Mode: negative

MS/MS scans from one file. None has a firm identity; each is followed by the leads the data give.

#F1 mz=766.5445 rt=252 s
[277.2131[50] 279.2256[100] 281.2408[18] 283.2585[15] 284.2676[2] 301.2060[3] 302.2125[2] 303.2280[39] 305.2444[2] 432.4714[2] 480.2972[4] 486.2994[2] 504.3152[4][C25H47NO7P-] 506.3179[2] 692.5281[2] 716.5246[3] 764.1061[2]]
Assignment: Ion C43H77NO8P-, likely [M-H]- of C43H78NO8P; structure open.

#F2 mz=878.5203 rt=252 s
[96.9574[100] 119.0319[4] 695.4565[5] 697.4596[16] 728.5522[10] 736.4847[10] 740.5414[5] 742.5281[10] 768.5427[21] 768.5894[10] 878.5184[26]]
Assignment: Tentative composition C45H76F3NO10P-. This ion alone may not settle the call.

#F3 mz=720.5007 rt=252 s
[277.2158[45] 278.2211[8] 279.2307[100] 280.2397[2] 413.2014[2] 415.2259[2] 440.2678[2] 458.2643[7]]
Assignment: Tentative composition C41H71NO7P-.

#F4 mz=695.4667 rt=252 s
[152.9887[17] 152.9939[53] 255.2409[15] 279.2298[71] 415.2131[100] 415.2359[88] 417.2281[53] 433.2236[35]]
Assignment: Tentative composition C39H68O8P-.

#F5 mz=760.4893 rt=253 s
[257.2181[2] 277.2112[17] 278.2142[2] 279.2308[30] 301.2138[16] 302.2154[2] 303.2309[9][C20H31O2-] 476.2632[1] 498.2691[2][C25H41NO7P-] 500.2755[1] 760.4932[100][C43H71NO8P- (precursor)]]
Assignment: Composition C43H71NO8P-; not identified further. Class: Glycerophospholipids.

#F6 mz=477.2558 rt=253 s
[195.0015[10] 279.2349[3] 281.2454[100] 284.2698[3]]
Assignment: Composition C23H42O8P-; not identified further.

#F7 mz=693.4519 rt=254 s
[59.0184[13] 152.9939[26] 277.2103[26] 279.2276[38] 364.2279[11] 413.2087[38][C21H34O6P-] 415.2361[38] 533.2961[11] 650.3925[11] 693.4464[100][C39H66O8P- (precursor)]]
Assignment: Probably PA 36:5, C39H67O8P, as [M-H]-.

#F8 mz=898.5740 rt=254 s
[59.0109[5] 116.9682[8] 141.0126[100] 720.4963[2] 726.5420[5] 736.4839[3] 740.5369[5] 743.5370[5] 751.4542[8][C41H68O10P-] 777.4355[3] 777.4590[5] 824.5192[8]]
Assignment: Tentatively the lipid PS 40:4 (C46H82NO10P, [M+CH3COO]-). This ion alone may not settle the call.

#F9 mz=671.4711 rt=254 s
[122.9793[5] 152.9887[12] 253.2031[6] 253.2142[34] 255.2298[29] 279.2276[100] 281.2404[12] 389.2008[43] 391.2240[29][C19H36O6P-] 407.2243[18][C19H36O7P-] 409.2313[18] 415.2161[29] 417.2398[18][C21H38O6P-] 433.2442[12]]
Assignment: Ion C37H68O8P-, likely [M-H]- of C37H69O8P; structure open.

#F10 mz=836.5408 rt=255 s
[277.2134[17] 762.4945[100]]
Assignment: Tentative composition C44H80NNaO10P-. This ion alone may not settle the call. Much of the strong signal is not assigned to this ion.

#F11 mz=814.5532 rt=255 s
[253.2125[3] 255.2280[2] 277.2132[3] 279.2258[3] 740.5215[100][C41H75NO8P- (loss of C3H6O2)] 814.5624[4][C44H81NO10P- (precursor)]]
Assignment: Ion C44H81NO10P-, likely [M+CH3COO]- of C42H78NO8P; structure open.

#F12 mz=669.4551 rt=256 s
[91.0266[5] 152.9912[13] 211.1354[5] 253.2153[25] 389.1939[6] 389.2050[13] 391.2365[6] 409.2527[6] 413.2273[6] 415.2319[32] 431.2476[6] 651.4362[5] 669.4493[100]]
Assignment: Tentative composition C37H66O8P-.

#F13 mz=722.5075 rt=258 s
[277.2154[32][C18H29O2-] 278.2255[3] 279.2280[27] 280.2464[3] 413.1838[1] 413.1981[2] 415.2225[7][C21H36O6P-] 416.2123[1] 462.3032[1][C23H45NO6P-] 591.3471[2] 694.4901[1] 722.5121[100][C41H73NO7P- (precursor)]]
Assignment: Probably PE O-36:5, C41H74NO7P, as [M-H]-.

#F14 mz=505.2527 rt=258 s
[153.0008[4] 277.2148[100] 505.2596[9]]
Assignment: Composition C24H42O9P-; not identified further.

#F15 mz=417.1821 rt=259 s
[59.0214[8] 61.9930[8] 152.9965[100] 213.1510[7][C12H21O3-] 357.1704[7] 390.1798[26]]
Assignment: Probably LPA 14:0, C17H35O7P, as [M+Cl]-.

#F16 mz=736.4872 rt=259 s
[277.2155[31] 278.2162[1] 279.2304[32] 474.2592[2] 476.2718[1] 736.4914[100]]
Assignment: Tentative composition C41H69NO8P-. The selected precursor is its M+2 isotope peak.

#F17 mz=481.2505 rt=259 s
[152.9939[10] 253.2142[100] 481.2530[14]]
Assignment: Composition C22H42O9P-; not identified further. Much of the strong signal is not assigned to this ion.

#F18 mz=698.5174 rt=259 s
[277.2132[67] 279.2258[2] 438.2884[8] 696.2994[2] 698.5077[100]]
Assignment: Ion C39H73NO7P-, likely [M-H]- of C39H74NO7P; structure open.

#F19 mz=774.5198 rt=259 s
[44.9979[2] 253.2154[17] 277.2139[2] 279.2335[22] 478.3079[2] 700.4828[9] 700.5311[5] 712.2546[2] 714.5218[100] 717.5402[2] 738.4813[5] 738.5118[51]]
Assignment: Tentative composition C41H77NO10P-. This ion alone may not settle the call.
